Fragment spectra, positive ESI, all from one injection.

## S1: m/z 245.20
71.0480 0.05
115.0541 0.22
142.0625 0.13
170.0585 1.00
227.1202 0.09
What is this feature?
Reads as inorganic or metal-containing ion. This scan alone may not settle the call. Confidence 0.78. RT 7.9 min.

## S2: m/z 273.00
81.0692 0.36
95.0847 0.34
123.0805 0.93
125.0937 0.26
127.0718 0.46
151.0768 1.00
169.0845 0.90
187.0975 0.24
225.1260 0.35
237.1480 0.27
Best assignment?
No formula scored well. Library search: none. RT 7.9 min.

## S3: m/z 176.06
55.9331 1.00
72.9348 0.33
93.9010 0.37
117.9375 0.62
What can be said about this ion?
Reads as inorganic or metal-containing ion. This scan alone may not settle the call. Confidence 0.78. RT 7.9 min.

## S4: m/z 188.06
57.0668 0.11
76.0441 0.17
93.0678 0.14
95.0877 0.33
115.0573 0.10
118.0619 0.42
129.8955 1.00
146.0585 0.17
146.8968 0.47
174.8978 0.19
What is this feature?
Reads as inorganic or metal-containing ion. This scan alone may not settle the call. Confidence 0.78. RT 7.9 min.

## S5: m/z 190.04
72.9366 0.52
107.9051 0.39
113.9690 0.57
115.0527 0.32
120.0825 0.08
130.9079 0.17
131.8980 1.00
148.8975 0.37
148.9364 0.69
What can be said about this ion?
Reads as inorganic or metal-containing ion. Confidence 0.80. RT 8.0 min.

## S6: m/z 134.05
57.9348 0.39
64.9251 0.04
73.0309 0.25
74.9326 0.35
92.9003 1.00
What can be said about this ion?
Reads as inorganic or metal-containing ion. Confidence 0.80. RT 8.0 min.

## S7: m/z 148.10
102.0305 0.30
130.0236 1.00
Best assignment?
Reads as inorganic or metal-containing ion. This scan alone may not settle the call. Confidence 0.72. RT 8.0 min.

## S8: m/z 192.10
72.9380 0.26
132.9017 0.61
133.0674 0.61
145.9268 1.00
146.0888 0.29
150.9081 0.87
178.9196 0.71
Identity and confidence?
Reads as inorganic or metal-containing ion. This scan alone may not settle the call. Confidence 0.78. The spectrum may be mixed. RT 8.0 min.

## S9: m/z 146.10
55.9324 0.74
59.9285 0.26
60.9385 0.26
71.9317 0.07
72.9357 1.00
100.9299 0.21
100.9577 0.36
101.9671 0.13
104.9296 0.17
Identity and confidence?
Reads as inorganic or metal-containing ion. Confidence 0.80. RT 8.0 min.

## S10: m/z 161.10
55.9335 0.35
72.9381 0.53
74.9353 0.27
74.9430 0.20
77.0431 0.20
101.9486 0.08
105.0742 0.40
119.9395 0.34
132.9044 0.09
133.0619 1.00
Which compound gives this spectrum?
Reads as inorganic or metal-containing ion. This scan alone may not settle the call. Confidence 0.78. RT 8.0 min.

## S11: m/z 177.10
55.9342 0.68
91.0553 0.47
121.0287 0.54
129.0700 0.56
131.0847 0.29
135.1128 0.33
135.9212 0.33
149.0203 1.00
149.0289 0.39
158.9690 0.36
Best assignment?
Reads as inorganic or metal-containing ion. This scan alone may not settle the call. Confidence 0.78. The spectrum may be mixed. RT 8.0 min.

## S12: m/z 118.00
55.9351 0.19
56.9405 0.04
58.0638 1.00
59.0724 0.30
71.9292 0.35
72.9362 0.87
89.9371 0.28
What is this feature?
Reads as inorganic or metal-containing ion. Confidence 0.80. RT 8.0 min.

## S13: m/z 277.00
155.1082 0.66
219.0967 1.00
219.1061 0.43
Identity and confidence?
Reads as inorganic or metal-containing ion. This scan alone may not settle the call. Confidence 0.78. RT 8.0 min.

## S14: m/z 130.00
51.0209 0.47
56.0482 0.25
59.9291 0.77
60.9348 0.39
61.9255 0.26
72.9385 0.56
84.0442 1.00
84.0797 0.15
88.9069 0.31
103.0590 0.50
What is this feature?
Reads as inorganic or metal-containing ion. Confidence 0.80. RT 8.0 min.

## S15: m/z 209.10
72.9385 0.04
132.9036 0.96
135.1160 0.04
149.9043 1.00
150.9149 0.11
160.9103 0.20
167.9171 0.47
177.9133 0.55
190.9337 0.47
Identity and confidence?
Reads as inorganic or metal-containing ion. Confidence 0.80. RT 8.0 min.

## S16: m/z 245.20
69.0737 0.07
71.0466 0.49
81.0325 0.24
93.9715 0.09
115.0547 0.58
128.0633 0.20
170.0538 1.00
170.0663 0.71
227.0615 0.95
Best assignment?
Reads as inorganic or metal-containing ion. This scan alone may not settle the call. Confidence 0.78. RT 8.0 min.

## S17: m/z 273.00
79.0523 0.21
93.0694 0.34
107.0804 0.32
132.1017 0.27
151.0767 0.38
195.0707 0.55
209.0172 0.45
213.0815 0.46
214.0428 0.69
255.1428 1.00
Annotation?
No formula scored well. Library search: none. RT 8.0 min.

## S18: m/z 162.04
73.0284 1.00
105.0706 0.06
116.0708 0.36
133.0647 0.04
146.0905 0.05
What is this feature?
By mass alone: 73.0284 C3H5O2+. No formula scored well. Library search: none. RT 8.0 min.

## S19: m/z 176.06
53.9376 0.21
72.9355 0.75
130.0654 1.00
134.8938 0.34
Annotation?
Reads as inorganic or metal-containing ion. This scan alone may not settle the call. Confidence 0.78. RT 8.0 min.

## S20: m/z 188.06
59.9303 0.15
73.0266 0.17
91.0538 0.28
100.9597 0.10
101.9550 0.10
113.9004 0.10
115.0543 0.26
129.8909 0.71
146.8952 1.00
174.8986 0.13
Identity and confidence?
Reads as inorganic or metal-containing ion. Confidence 0.80. RT 8.0 min.

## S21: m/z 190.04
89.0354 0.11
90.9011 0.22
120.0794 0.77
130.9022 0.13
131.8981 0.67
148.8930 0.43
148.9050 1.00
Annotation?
Reads as inorganic or metal-containing ion. This scan alone may not settle the call. Confidence 0.78. RT 8.0 min.

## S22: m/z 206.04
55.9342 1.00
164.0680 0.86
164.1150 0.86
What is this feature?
Reads as inorganic or metal-containing ion. This scan alone may not settle the call. Confidence 0.78. RT 8.0 min.

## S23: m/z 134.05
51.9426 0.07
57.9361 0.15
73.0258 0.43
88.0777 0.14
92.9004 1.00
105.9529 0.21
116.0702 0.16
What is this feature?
Reads as inorganic or metal-containing ion. This scan alone may not settle the call. Confidence 0.78. RT 8.0 min.

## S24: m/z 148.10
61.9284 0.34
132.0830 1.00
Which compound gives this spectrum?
Reads as inorganic or metal-containing ion. This scan alone may not settle the call. Confidence 0.78. RT 8.0 min.

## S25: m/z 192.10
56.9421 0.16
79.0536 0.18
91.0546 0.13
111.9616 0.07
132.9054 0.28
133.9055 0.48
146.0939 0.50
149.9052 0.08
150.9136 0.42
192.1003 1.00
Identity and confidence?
Reads as inorganic or metal-containing ion. This scan alone may not settle the call. Confidence 0.78. RT 8.0 min.

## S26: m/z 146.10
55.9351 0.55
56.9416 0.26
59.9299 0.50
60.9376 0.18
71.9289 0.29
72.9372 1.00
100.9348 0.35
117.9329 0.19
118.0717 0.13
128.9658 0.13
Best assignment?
Reads as inorganic or metal-containing ion. Confidence 0.80. RT 8.0 min.

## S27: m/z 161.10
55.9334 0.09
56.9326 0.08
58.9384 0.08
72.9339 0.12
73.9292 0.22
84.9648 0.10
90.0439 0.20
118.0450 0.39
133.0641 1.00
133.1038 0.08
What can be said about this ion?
Reads as inorganic or metal-containing ion. This scan alone may not settle the call. Confidence 0.78. RT 8.0 min.

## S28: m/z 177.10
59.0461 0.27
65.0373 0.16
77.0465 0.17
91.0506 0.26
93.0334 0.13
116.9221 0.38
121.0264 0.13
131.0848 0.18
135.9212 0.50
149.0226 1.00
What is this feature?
Reads as inorganic or metal-containing ion. This scan alone may not settle the call. Confidence 0.78. RT 8.0 min.

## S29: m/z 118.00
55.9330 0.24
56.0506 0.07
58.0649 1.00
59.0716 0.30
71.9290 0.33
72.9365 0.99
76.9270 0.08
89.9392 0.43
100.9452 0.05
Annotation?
Reads as inorganic or metal-containing ion. Confidence 0.80. RT 8.0 min.

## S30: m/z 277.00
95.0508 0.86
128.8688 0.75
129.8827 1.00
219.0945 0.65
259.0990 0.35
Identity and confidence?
Reads as inorganic or metal-containing ion. This scan alone may not settle the call. Confidence 0.78. RT 8.0 min.

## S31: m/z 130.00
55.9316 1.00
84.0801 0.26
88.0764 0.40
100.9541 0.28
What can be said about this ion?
Reads as inorganic or metal-containing ion. Confidence 0.80. RT 8.0 min.

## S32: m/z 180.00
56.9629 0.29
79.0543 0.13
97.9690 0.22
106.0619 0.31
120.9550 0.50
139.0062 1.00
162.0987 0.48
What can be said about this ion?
Reads as inorganic or metal-containing ion. This scan alone may not settle the call. Confidence 0.78. RT 8.0 min.

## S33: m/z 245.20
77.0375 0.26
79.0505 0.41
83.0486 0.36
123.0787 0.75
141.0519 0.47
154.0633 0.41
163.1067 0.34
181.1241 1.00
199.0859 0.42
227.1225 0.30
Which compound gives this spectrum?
Reads as inorganic or metal-containing ion. This scan alone may not settle the call. Confidence 0.78. RT 8.0 min.

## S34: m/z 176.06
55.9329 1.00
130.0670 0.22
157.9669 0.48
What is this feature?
Reads as inorganic or metal-containing ion. This scan alone may not settle the call. Confidence 0.78. RT 8.0 min.

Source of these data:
Organism: Mus musculus
Instrument: ABI Sciex 5600 TripleTOF
Preparation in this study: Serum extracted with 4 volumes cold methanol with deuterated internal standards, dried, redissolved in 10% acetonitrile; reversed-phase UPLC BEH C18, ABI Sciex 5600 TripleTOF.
Treatment: none (chow diet)
Genotype: Ahr heterozygous (Ahr+/-)
Material: serum
Run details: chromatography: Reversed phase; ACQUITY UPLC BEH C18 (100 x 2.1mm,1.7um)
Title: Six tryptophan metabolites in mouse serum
